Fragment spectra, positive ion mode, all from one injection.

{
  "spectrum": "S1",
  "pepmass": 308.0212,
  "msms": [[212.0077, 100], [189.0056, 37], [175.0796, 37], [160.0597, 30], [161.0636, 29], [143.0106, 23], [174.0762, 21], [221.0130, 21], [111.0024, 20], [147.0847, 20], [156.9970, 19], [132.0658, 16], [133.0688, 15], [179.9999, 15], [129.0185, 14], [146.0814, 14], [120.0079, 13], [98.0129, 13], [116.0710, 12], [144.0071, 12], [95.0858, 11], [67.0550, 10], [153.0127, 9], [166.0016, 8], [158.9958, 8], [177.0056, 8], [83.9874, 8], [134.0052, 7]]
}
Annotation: Fragments with one fitting formula: 129.0185 C5H5O4+, 95.0858 C7H11+, 67.0550 C5H7+. No confident formula. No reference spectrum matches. Retention 81 s.

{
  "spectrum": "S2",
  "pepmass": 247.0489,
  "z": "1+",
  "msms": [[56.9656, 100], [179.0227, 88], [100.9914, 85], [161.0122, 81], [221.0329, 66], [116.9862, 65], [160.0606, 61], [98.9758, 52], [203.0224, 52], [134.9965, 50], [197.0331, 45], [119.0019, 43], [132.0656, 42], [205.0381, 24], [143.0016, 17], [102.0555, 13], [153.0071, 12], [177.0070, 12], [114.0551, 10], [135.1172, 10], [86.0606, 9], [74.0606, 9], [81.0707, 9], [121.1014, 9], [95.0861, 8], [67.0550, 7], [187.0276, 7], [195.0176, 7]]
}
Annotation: Probably not a sample metabolite as such: calcium adduct ion, CaC8H15O6+. Retention 118 s.

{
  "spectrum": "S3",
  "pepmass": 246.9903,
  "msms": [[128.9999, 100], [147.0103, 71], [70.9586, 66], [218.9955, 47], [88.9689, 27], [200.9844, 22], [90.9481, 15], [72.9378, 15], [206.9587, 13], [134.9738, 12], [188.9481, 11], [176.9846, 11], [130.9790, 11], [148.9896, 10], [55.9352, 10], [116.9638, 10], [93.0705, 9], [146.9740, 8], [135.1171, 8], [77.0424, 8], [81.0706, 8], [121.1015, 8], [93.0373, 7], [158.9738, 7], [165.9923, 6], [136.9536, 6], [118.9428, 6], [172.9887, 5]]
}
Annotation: Probably not a sample metabolite as such: iron adduct ion, FeC8H10NO3Na+. Retention 226 s.

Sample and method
Organism or sample type: Homo sapiens
Study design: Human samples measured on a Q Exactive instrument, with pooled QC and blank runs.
Method: Q Exactive
Title: data grenoble-08-06-2020-blabla
Accession: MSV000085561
